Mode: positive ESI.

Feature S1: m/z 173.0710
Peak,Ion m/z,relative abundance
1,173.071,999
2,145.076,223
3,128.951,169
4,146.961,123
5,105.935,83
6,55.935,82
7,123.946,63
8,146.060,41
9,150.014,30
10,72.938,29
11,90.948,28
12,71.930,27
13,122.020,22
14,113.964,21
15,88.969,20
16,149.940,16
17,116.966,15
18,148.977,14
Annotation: Tentative composition C10H9N2O+. The call may need more than this one scan. Observed at 5.1 min.

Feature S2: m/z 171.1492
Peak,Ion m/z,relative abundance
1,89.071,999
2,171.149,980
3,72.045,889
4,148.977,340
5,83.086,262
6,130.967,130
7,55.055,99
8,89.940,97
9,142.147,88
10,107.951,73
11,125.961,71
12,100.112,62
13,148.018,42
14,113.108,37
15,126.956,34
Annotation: Likely formula C9H18N2O ([M+H]+, ion C9H19N2O+). Estimated probability 0.88. Observed at 5.2 min.
Structure candidates for C9H18N2O [M+H]+, most likely first: 3-Cyclohexyl-1,1-dimethylurea, CN(C)C(=O)NC1CCCCC1 (49%); not listed (51%)
Annotated peaks: 171.149: C9H19N2O+ precursor; 100.112: C6H14N+ (loss of C3H5NO); 89.071: C3H9N2O+ (loss of C6H10); 83.086: C6H11+ (loss of C3H8N2O); 72.045: C3H6NO+ (loss of C6H13N); 55.055: C4H7+

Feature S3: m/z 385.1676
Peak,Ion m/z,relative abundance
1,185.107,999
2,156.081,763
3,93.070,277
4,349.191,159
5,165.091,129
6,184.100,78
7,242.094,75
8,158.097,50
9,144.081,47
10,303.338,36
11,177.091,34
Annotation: Tentative composition C22H26ClN2O2+. Estimated probability 0.50. Observed at 5.2 min.
Annotated peaks: 349.191: C22H25N2O2+ (loss of HCl); 242.094: C12H17ClNO2+; 185.107: C12H13N2+; 165.091: C10H13O2+; 158.097: C11H12N+; 156.081: C11H10N+; 144.081: C10H10N+; 93.070: C7H9+

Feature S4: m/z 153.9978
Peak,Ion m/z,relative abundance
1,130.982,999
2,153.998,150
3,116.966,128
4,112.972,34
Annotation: Reads as inorganic or metal-containing ion. Estimated probability 0.80. Observed at 5.2 min.

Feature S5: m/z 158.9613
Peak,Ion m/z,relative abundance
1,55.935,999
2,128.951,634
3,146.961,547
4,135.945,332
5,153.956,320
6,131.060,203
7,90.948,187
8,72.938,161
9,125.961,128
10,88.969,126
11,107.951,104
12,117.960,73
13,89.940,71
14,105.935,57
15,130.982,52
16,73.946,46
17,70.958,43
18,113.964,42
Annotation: Reads as inorganic or metal-containing ion. Estimated probability 0.80. Observed at 5.3 min.

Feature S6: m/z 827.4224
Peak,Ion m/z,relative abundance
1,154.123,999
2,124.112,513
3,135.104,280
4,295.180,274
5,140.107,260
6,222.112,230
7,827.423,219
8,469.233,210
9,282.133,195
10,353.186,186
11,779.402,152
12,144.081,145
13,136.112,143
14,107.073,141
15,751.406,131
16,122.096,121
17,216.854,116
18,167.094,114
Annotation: Likely formula C46H58N4O10 ([M+H]+, ion C46H59N4O10+). Estimated probability 0.86. Observed at 5.3 min.
Structure candidates for C46H58N4O10 [M+H]+, most likely first: CCC1(O)CC2CN(CCc3c([nH]c4ccccc34)C(C(=O)OC)(c3cc4c(cc3OC)N(C)C3C(O)(C(=O)OC)C(OC(C)=O)C5(CC)C=CC[N+]6([O-])CCC43C56)C2)C1 (10%); CCC1(O)CC2CC(C(=O)OC)(c3cc4c(cc3OC)N(C)C3C(O)(C(=O)OC)C(OC(C)=O)C5(CC)C=CCN6CCC43C65)c3[nH]c4ccccc4c3CC[N+]([O-])(C2)C1 (7%); CCC1(O)CC2CN(CCc3c([nH]c4ccccc34)C(C(=O)OC)(c3cc4c(cc3OC)N(C)C3C(O)(C(=O)OC)C(OC(=O)CO)C5(CC)C=CCN6CCC43C65)C2)C1 (7%); not listed (76%)
Annotated peaks: 827.423: C46H59N4O10+ precursor; 779.402: C45H55N4O8+ (loss of CH4O2); 751.406: C44H55N4O7+ (loss of C2H4O3); 469.233: C26H33N2O6+; 353.186: C21H25N2O3+; 295.180: C19H23N2O+; 282.133: C14H20NO5+; 222.112: C12H16NO3+; 167.094: C9H13NO2+•; 154.123: C9H16NO+; 144.081: C10H10N+; 140.107: C8H14NO+; 136.112: C9H14N+; 135.104: C9H13N+•; 124.112: C8H14N+; 122.096: C8H12N+; 107.073: C7H9N+•

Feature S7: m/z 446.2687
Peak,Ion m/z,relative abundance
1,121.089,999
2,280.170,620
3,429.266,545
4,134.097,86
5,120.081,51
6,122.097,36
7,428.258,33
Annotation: [M+H]+ of C29H35NO3; a weak lead is CN(C)c1ccc(C2CC3(C)C(CCC3(O)C#CCO)C3CCC4=CC(=O)CCC4=C23)cc1 or something close to it. Estimated probability 0.50. Observed at 5.3 min.
Structure candidates for C29H35NO3 [M+H]+, most likely first: CN(C)c1ccc(C2CC3(C)C(CCC3(O)C#CCO)C3CCC4=CC(=O)CCC4=C23)cc1 (16%); CC#CC1(O)CCC2C3CCC4=CC(=O)CCC4=C3C(c3ccc([N+](C)(C)[O-])cc3)CC21C (13%); CC#CC1(O)CCC2C3CCC4=CC(=O)CCC4=C3C(c3ccc(N(C)C)cc3)OCC21C (5%); CC#CC1(O)OCCC2C3CCC4=CC(=O)CCC4=C3C(c3ccc(N(C)C)cc3)CC21C (3%); CN(C)c1ccc(C2CC3(C)C(CCC34CCC(=O)O4)C3CCC4=CC(=O)CCC4=C23)cc1 (3%); not listed (60%)
Annotated peaks: 429.266: C29H35NO2+•; 280.170: C19H22NO+; 134.097: C9H12N+; 121.089: C8H11N+•; 120.081: C8H10N+

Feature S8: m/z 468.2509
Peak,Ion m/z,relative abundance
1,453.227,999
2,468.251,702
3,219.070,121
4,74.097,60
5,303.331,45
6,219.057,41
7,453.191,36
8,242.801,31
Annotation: Likely formula C29H35NO3 ([M+Na]+, ion C29H35NNaO3+). This ion alone may not settle the call. Estimated probability 0.71. Observed at 5.3 min.
Annotated peaks: 468.251: C29H35NNaO3+ precursor; 453.227: C28H32NNaO3+•; 74.097: C4H12N+

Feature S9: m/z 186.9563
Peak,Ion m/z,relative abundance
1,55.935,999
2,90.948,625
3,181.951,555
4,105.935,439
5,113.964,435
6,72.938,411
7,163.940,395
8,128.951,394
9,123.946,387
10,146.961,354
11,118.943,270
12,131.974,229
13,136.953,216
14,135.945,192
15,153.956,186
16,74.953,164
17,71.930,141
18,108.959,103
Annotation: Reads as inorganic or metal-containing ion. Estimated probability 0.80. Observed at 5.3 min.

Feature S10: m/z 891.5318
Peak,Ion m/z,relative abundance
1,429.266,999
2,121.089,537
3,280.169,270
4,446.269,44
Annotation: Tentative composition C58H71N2O6+. This ion alone may not settle the call. Estimated probability 0.64. Observed at 5.4 min.
Annotated peaks: 446.269: C29H36NO3+; 429.266: C29H35NO2+•; 280.169: C19H22NO+; 121.089: C8H11N+•

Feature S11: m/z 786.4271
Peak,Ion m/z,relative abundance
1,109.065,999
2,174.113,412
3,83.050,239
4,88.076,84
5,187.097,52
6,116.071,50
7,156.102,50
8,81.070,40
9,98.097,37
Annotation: Likely formula C39H63NO15 ([M+H]+, ion C39H64NO15+). Likely class: Carboxylic acids and derivatives. Estimated probability 1.00. Observed at 5.4 min.
Structure candidates for C39H63NO15 [M+H]+, most likely first: Leucomycin A8, COC1C(OC(C)=O)CC(=O)OC(C)CC=CC=CC(O)C(C)CC(CC=O)C1OC1OC(C)C(OC2CC(C)(O)C(OC(C)=O)C(C)O2)C(N(C)C)C1O (30%); COC1C(O)CC(=O)OC(C)CC=CC=CC(OC(C)=O)C(C)CC(CC=O)C1OC1OC(C)C(OC2CC(C)(O)C(OC(C)=O)C(C)O2)C(N(C)C)C1O (6%); not listed (64%)
Annotated peaks: 187.097: C9H15O4+; 174.113: C8H16NO3+; 156.102: C8H14NO2+; 116.071: C5H10NO2+; 109.065: C7H9O+; 88.076: C4H10NO+; 83.050: C5H7O+; 81.070: C6H9+

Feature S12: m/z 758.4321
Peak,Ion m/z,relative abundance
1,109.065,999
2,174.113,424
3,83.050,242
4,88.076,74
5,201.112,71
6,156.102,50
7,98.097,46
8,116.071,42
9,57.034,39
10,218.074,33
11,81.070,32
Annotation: [M+H]+ of C38H63NO14; best candidate, uncertain: Leucomycin A7, CCC(=O)OC1C(C)OC(OC2C(C)OC(OC3C(CC=O)CC(C)C(O)C=CC=CCC(C)OC(=O)CC(O)C3OC)C(O)C2N(C)C)CC1(C)O. Estimated probability 0.69. Observed at 5.4 min.
Structure candidates for C38H63NO14 [M+H]+, most likely first: Leucomycin A7, CCC(=O)OC1C(C)OC(OC2C(C)OC(OC3C(CC=O)CC(C)C(O)C=CC=CCC(C)OC(=O)CC(O)C3OC)C(O)C2N(C)C)CC1(C)O (69%); not listed (31%)
Annotated peaks: 201.112: C10H17O4+; 174.113: C8H16NO3+; 156.102: C8H14NO2+; 116.071: C5H10NO2+; 109.065: C7H9O+; 98.097: C6H12N+; 88.076: C4H10NO+; 83.050: C5H7O+

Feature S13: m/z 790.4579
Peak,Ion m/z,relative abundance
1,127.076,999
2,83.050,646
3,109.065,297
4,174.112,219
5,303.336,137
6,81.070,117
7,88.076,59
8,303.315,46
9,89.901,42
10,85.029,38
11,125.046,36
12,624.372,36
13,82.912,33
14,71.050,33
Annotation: Likely formula C39H67NO15 ([M+H]+, ion C39H68NO15+). Estimated probability 0.84. Observed at 5.4 min.
Annotated peaks: 174.112: C8H16NO3+; 127.076: C7H11O2+; 109.065: C7H9O+; 88.076: C4H10NO+; 83.050: C5H7O+; 81.070: C6H9+

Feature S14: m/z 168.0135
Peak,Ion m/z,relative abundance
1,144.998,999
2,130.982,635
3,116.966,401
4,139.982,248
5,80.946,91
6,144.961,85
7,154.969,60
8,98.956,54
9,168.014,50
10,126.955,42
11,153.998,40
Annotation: Reads as inorganic or metal-containing ion. Estimated probability 0.80. Observed at 5.4 min.

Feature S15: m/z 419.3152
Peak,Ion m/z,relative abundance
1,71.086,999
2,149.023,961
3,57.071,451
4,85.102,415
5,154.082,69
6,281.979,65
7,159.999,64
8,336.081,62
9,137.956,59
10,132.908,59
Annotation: Likely formula C26H42O4 ([M+H]+, ion C26H43O4+). Likely class: Benzene and substituted derivatives. Estimated probability 0.97. Observed at 5.5 min.
Structure candidates for C26H42O4 [M+H]+, most likely first: Diisononyl phthalate, CC(C)CCCCCCOC(=O)c1ccccc1C(=O)OCCCCCCC(C)C (30%); Bis(3,5,5-trimethylhexyl) phthalate, CC(CCOC(=O)c1ccccc1C(=O)OCCC(C)CC(C)(C)C)CC(C)(C)C (5%); bis(2,4-dimethylheptyl) benzene-1,2-dicarboxylate, CCCC(C)CC(C)COC(=O)c1ccccc1C(=O)OCC(C)CC(C)CCC (3%); not listed (62%)
Annotated peaks: 149.023: C8H5O3+; 85.102: C6H13+; 71.086: C5H11+; 57.071: C4H9+

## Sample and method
MS platform: Q Exactive HF
Preparation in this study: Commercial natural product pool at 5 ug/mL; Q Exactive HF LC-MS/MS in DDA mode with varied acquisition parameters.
Sample metadata: method: DDA, MS2 resolution 30K; material: commercial natural products pool; dose: 5 ug/mL
Data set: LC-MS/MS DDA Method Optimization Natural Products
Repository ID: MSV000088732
